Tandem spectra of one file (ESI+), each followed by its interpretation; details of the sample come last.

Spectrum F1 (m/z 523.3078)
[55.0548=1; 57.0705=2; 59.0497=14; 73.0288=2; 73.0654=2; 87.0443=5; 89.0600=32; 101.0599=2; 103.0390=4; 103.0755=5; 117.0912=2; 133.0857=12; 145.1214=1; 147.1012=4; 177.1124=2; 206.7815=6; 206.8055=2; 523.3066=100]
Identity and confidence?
Low-mass fragments fit 103.0755 C5H11O2+, 89.0600 C4H9O2+, 59.0497 C3H7O+. Ranked ion formulas (unconfirmed): C29H47O6S+ (score 0.25, explains 82%); C23H48NaO11+ (score 0.19, explains 82%); C25H47O11+ (score 0.10, explains 82%). Retention 0.6 min.

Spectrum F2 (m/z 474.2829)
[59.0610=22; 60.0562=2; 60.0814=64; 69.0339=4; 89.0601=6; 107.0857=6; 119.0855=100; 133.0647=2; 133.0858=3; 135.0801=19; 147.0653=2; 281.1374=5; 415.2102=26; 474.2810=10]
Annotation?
Mass differences fit C3H9N to 415.2102. Low-mass fragments fit 119.0855 C9H11+, 60.0814 C3H10N+, 59.0610 C2H7N2+. Retention 0.7 min.

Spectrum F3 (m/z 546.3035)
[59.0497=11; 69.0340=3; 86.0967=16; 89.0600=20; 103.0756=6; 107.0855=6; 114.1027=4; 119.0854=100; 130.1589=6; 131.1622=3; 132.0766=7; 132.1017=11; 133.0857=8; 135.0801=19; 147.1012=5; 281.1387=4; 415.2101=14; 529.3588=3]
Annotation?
Low-mass fragments fit 119.0854 C9H11+, 89.0600 C4H9O2+, 86.0967 C5H12N+. Retention 0.7 min.

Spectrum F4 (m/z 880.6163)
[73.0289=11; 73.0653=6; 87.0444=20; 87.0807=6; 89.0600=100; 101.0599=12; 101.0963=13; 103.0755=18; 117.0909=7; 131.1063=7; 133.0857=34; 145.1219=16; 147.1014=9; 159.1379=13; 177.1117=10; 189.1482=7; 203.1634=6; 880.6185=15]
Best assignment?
Low-mass fragments fit 103.0755 C5H11O2+, 89.0600 C4H9O2+, 87.0444 C4H7O2+. Retention 0.8 min.

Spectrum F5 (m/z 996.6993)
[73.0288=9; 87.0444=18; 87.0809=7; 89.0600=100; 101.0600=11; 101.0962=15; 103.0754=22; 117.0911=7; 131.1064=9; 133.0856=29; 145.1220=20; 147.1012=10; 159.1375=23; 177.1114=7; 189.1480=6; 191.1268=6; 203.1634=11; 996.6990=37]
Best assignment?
Low-mass fragments fit 103.0754 C5H11O2+, 89.0600 C4H9O2+, 87.0444 C4H7O2+. Retention 0.8 min.

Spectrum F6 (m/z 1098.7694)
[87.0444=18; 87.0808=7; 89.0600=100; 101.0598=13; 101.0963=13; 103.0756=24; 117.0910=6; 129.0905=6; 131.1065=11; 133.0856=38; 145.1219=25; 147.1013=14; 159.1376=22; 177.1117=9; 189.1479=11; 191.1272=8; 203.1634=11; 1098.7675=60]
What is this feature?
Fragments: 133.0856 C6H13O3+, 89.0600 C4H9O2+. Tentative composition C53H112NO21+. (p = 0.56). Retention 0.8 min.

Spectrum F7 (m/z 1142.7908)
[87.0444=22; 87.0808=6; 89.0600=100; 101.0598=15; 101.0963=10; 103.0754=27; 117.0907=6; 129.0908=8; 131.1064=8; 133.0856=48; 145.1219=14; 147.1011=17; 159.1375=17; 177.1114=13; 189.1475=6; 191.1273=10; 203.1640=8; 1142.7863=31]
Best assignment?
Low-mass fragments fit 103.0754 C5H11O2+, 89.0600 C4H9O2+, 87.0444 C4H7O2+. Retention 0.8 min.

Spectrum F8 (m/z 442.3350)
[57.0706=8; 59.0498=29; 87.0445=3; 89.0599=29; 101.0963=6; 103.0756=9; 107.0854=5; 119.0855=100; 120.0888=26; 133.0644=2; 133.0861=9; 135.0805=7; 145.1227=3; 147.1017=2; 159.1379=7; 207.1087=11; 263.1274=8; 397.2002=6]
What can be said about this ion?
Assigned ions: 119.0855 C9H11+, 103.0756 C5H11O2+, 89.0599 C4H9O2+, 59.0498 C3H7O+. Tentatively PPG (7), CC(O)COC(C)COC(C)COC(C)COC(C)COC(C)COC(C)CO (C21H44O8, [M+NH4]+). (p = 0.52). Retention 0.8 min.
Candidates for C21H44O8 [M+NH4]+, with the chance of each: PPG (7), CC(O)COC(C)COC(C)COC(C)COC(C)COC(C)COC(C)CO: 0.52; something else: 0.48

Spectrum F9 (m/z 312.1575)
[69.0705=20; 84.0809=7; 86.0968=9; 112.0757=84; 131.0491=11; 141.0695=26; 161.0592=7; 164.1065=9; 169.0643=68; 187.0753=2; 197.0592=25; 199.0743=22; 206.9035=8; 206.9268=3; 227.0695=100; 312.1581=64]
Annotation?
Assigned ions: 227.0695 C14H11O3+, 112.0757 C6H10NO+. Likely Piperettine, O=C(C=CC=CC=Cc1ccc2c(c1)OCO2)N1CCCCC1 (C19H21NO3, [M+H]+). (p = 0.72). Retention 0.8 min.
Candidates for C19H21NO3 [M+H]+, with the chance of each: Piperettine, O=C(C=CC=CC=Cc1ccc2c(c1)OCO2)N1CCCCC1: 0.72; something else: 0.28

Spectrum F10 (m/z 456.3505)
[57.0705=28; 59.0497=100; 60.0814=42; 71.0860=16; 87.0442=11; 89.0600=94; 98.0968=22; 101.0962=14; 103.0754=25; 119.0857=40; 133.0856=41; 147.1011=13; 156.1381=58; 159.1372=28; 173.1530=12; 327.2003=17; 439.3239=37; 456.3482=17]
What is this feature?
Low-mass fragments fit 89.0600 C4H9O2+, 60.0814 C3H10N+, 59.0497 C3H7O+. Retention 0.8 min.

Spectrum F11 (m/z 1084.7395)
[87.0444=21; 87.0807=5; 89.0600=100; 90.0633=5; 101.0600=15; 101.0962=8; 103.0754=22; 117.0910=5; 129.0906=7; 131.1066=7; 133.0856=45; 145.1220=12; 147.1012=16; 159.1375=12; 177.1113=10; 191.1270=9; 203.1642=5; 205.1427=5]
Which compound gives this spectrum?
Low-mass fragments fit 103.0754 C5H11O2+, 89.0600 C4H9O2+, 87.0444 C4H7O2+. Retention 0.8 min.

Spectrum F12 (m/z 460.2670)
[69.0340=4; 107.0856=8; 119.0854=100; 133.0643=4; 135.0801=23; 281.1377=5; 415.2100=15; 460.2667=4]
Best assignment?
Mass differences fit C2H7N to 415.2100. Low-mass fragments fit 119.0854 C9H11+, 107.0856 C8H11+. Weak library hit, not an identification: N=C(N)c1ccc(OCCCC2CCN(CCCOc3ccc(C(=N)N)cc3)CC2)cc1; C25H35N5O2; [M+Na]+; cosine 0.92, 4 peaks. Retention 0.9 min.

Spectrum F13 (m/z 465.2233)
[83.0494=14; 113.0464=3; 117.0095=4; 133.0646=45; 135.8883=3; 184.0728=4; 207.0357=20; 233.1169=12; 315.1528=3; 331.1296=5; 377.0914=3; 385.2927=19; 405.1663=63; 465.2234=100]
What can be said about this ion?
Ranked ion formulas (unconfirmed): C21H38O9P+ (score 0.80, explains 74%). Top candidate: [M+H]+ of C21H37O9P. If C21H38O9P+: main product ions: 405.1663 C18H30O8P+, 331.1296 C15H24O6P+, 233.1169 C14H17O3+, 133.0646 C9H9O+, 83.0494 C5H7O+. Retention 1.1 min.

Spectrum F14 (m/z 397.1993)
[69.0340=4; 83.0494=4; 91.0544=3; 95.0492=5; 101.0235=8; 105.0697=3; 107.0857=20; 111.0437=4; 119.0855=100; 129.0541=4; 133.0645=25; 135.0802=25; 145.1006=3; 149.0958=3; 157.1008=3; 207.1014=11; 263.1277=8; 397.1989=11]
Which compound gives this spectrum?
Tentative composition C24H29O5+. A better scan would help confirm this. (p = 0.72). Retention 1.1 min.

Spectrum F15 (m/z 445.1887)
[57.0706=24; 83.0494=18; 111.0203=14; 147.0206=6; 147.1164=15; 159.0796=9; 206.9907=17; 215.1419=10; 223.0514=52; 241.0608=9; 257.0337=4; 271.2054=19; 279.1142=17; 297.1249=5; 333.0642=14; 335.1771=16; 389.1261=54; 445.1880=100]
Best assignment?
Low-mass fragments fit 147.1164 C11H15+, 83.0494 C5H7O+, 57.0706 C4H9+. Retention 1.3 min.

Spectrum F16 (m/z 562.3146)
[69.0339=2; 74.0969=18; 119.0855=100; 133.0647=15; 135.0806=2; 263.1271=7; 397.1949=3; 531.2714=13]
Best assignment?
Low-mass fragments fit 119.0855 C9H11+, 74.0969 C4H12N+. Ranked ion formulas (unconfirmed): C27H49NO9P+ (score 0.09, explains 81%). Retention 1.4 min.

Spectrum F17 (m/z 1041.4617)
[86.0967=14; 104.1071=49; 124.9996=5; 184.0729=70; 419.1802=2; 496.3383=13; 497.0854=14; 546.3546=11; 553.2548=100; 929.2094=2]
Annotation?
Low-mass fragments fit 104.1071 C5H14NO+, 86.0967 C5H12N+. Retention 1.4 min.

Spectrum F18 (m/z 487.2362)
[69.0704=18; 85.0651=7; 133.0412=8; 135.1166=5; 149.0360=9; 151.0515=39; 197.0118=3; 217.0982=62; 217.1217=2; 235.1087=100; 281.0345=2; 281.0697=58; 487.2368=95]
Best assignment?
Low-mass fragments fit 85.0651 C5H9O+, 69.0704 C5H9+. Retention 1.6 min.

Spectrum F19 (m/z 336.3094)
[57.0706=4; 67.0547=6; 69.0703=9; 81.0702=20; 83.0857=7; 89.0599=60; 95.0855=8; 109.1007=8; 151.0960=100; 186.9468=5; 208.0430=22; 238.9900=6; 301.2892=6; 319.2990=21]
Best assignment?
Tentatively Triethylene Glycol Monododecyl Ether, CCCCCCCCCCCCOCCOCCOCCO or a related isomer (C18H38O4, [M+NH4]+). The call may need more than this one scan. (p = 0.52). Retention 1.6 min.
Candidates for C18H38O4 [M+NH4]+, with the chance of each: Triethylene Glycol Monododecyl Ether, CCCCCCCCCCCCOCCOCCOCCO: 0.42; something else: 0.58

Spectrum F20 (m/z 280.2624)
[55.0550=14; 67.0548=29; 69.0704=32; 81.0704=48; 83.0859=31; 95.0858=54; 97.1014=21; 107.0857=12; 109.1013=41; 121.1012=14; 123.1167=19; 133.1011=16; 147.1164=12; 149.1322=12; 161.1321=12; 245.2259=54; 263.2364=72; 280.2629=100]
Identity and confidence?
Mass differences fit NH3 to 263.2364, H2O + NH3 to 245.2259. Fragments: 263.2364 C18H31O+, 245.2259 C18H29+, 95.0858 C7H11+, 81.0704 C6H9+. A weak lead: FA 18:2 amide, C18H33NO, [M+H]+. (p = 0.66). Retention 1.7 min.

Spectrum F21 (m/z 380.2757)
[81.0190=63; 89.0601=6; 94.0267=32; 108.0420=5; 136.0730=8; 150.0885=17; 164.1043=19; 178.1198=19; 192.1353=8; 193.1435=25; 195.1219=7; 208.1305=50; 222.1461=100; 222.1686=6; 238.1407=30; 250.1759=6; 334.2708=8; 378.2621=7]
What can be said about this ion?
Low-mass fragments fit 89.0601 C4H9O2+. Ranked ion formulas (unconfirmed): C17H38N3O6+ (score 0.13, explains 94%). Retention 1.7 min.

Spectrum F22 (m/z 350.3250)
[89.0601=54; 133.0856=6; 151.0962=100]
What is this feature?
Tentatively 2-[2-(2-tridecoxyethoxy)ethoxy]ethanol, CCCCCCCCCCCCCOCCOCCOCCO or a related isomer (C19H40O4, [M+NH4]+). (p = 0.50). Retention 1.8 min.
Candidates for C19H40O4 [M+NH4]+, with the chance of each: 2-[2-(2-tridecoxyethoxy)ethoxy]ethanol, CCCCCCCCCCCCCOCCOCCOCCO: 0.50; 2-[2-(2-tridecan-2-yloxyethoxy)ethoxy]ethanol, CCCCCCCCCCCC(C)OCCOCCOCCO: 0.09; something else: 0.41

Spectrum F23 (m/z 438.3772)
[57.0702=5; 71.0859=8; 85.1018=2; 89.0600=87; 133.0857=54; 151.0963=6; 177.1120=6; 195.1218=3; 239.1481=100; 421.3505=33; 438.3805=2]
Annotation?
Peaks explained: 151.0963 C6H15O4+, 71.0859 C5H11+, 57.0702 C4H9+. Ion C23H52NO6+, likely [M+NH4]+ of C23H48O6; structure open. Likely class: Organooxygen compounds. (p = 0.96). Retention 1.9 min.
Candidates for C23H48O6 [M+NH4]+, with the chance of each: 2-[2-[2-[2-(2-tridecoxyethoxy)ethoxy]ethoxy]ethoxy]ethanol, CCCCCCCCCCCCCOCCOCCOCCOCCOCCO: 0.30; something else: 0.70

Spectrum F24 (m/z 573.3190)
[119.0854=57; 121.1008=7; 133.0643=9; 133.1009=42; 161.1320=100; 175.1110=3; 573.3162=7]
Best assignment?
Ranked ion formulas (unconfirmed): C36H45O6+ (score 0.75, explains 81%). If C36H45O6+: fragments: 161.1320 C12H17+, 119.0854 C9H11+. Retention 1.9 min.

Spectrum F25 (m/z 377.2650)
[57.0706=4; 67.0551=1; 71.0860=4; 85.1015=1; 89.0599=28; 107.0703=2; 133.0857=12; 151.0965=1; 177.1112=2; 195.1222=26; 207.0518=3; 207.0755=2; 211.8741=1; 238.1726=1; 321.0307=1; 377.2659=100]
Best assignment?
Low-mass fragments fit 89.0599 C4H9O2+, 71.0860 C5H11+, 57.0706 C4H9+. Retention 1.9 min.

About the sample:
Sample origin: Homo sapiens
Acquired on: Q-Exactive HF
This injection: time: before training; treatment: before mindfulness training (control)
Study: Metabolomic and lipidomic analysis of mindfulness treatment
